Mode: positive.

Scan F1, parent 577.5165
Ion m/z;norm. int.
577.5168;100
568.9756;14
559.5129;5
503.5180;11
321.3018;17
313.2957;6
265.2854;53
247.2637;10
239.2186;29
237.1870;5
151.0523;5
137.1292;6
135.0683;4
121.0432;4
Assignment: Composition C37H69O4+; not identified further. A better scan would help confirm this. Eluted at 82.0 min.

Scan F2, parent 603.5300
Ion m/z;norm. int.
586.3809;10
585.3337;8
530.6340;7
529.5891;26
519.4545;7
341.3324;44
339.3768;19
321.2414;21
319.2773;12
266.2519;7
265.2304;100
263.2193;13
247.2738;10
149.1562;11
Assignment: Ion formula probably C39H71O4+. A better scan would help confirm this. Much of the strong signal is not assigned to this ion. Eluted at 82.0 min.

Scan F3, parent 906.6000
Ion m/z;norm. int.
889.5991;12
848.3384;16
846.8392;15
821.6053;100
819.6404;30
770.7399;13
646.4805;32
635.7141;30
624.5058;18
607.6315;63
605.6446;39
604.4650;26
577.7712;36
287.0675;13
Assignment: Ion formula probably C47H89NO13P+. This ion alone may not settle the call. Eluted at 82.2 min.

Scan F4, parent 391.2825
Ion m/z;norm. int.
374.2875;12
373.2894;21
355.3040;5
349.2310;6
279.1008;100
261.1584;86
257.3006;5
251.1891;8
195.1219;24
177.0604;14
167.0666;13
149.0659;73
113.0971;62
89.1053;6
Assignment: Ion formula probably C24H39O4+. A better scan would help confirm this. Much of the strong signal is not assigned to this ion. Eluted at 82.4 min.

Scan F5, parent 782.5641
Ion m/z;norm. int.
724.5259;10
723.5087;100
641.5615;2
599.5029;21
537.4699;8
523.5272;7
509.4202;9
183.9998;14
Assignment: Ion formula probably C44H81NO8P+. A better scan would help confirm this. Much of the strong signal is not assigned to this ion. Eluted at 82.5 min.

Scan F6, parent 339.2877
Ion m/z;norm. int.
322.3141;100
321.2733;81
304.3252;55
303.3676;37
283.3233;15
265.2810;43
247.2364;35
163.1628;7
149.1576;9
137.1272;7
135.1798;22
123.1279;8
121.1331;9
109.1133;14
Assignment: Composition C21H39O3+; not identified further. A better scan would help confirm this. Much of the strong signal is not assigned to this ion. Eluted at 82.6 min.

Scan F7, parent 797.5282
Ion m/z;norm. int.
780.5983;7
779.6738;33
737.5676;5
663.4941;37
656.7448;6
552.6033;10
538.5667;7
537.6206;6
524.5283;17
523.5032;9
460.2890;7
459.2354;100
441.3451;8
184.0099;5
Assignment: C42H79NaO10P+; most likely C42H79O10P as [M+Na]+. No structure assigned. Likely class: Glycerophospholipids. A better scan would help confirm this. Eluted at 82.8 min.
Peak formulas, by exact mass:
459.2354 = C19H40O10P+
441.3451 = C24H51NaO3P+

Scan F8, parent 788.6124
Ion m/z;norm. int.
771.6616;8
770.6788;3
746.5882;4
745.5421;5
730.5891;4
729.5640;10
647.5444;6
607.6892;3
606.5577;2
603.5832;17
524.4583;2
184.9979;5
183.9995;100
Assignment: Probably PC 36:1, C44H86NO8P, as [M+H]+. Eluted at 82.9 min.
Peak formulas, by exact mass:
603.5832 = C37H80O3P+
183.9995 = C3H7NO6P+

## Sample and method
Sample origin: Homo sapiens
Instrument: LTQ Orbitrap Velos
Preparation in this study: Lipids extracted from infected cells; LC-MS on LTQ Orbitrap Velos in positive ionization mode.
This injection: treatment: mock infection; method: lipidomics, positive ionization, LTQ Orbitrap Velos; time: 12 h post-infection; material: cells; strain: 2B4; dose: MOI 5
Dataset: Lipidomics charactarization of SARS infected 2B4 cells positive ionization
Keywords: proteomics
